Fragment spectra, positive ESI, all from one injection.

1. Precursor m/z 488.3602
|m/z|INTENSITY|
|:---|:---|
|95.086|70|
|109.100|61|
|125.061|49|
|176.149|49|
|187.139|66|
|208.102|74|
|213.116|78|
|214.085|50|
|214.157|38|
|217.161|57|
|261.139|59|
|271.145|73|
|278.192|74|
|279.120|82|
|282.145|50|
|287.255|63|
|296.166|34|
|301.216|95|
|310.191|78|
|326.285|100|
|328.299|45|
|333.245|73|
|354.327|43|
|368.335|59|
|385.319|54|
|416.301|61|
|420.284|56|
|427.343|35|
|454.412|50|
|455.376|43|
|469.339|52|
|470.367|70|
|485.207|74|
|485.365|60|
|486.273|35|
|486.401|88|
Small ions: 125.061 C7H9O2+, 95.086 C7H11+. Retention 8.3 min.

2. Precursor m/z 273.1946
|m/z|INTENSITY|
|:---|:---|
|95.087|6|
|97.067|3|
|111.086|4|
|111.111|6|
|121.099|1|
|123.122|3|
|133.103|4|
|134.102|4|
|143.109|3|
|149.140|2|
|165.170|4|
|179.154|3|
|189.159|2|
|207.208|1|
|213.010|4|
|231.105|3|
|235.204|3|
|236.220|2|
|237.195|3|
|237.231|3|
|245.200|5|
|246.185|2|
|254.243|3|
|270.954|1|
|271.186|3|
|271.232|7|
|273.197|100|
Neutral losses: HCN to 246.185, CO to 245.200. Small ions: 149.140 C5H17N4O+. Retention 5.9 min.

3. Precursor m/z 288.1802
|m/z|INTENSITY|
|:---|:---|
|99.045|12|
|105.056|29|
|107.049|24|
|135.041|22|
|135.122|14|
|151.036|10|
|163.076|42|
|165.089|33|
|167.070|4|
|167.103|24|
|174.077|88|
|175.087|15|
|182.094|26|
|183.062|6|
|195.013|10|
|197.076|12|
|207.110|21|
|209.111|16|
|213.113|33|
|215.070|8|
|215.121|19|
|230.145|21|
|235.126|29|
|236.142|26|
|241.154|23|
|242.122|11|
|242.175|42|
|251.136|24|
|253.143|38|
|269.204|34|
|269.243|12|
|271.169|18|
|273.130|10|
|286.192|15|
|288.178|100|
Neutral losses: H2O + NH3 to 253.143, CH2O2 to 242.175. Retention 2.6 min.

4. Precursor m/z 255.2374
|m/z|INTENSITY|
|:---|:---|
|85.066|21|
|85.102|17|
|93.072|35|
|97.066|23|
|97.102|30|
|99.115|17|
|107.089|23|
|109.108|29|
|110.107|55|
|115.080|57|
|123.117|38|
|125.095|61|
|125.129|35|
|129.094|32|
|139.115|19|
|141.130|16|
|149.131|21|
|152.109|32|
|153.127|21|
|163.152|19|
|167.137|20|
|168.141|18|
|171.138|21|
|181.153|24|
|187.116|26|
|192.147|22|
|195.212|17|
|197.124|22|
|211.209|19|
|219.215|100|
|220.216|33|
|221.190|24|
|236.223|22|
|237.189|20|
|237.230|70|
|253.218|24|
Neutral losses: 2 H2O to 219.215. Retention 5.9 min.

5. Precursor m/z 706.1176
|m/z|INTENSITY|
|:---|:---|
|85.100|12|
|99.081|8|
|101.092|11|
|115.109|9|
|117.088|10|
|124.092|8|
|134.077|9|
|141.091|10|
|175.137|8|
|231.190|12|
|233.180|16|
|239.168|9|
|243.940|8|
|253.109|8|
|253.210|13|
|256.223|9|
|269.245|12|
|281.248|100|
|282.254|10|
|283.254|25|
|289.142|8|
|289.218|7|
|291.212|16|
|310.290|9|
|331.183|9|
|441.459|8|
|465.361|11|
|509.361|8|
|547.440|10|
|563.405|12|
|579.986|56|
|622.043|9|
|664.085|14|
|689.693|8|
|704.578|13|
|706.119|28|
Small ions: 99.081 C6H11O+, 85.100 C6H13+. Retention 9.5 min.

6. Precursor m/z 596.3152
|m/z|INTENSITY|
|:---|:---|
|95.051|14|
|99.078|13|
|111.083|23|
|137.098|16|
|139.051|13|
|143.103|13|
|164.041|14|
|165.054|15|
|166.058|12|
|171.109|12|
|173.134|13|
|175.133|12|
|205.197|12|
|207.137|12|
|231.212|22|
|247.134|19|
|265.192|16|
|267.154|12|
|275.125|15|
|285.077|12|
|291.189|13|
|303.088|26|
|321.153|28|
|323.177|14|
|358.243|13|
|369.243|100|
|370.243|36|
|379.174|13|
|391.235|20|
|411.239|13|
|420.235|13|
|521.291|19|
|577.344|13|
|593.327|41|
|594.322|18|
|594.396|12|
Unassigned. Retention 5.0 min.

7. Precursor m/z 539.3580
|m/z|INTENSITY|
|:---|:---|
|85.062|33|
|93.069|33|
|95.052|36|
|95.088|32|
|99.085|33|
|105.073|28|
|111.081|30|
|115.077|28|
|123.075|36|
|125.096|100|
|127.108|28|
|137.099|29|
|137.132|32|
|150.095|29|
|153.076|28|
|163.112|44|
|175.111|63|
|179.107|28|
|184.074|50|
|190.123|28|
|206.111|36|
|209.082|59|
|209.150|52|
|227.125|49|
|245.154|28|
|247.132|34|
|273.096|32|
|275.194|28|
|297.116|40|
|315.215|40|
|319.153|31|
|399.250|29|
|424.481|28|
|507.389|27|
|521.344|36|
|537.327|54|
Small ions: 137.132 C10H17+, 93.069 C7H9+. Retention 4.9 min.

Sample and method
Organism: Homo sapiens
Acquired on: maXis
Preparation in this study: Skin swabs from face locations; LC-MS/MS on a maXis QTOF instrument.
Time: day 1, 4 hours after first use
Treatment: Colgate facial cleanser
Material: facial skin swab
Data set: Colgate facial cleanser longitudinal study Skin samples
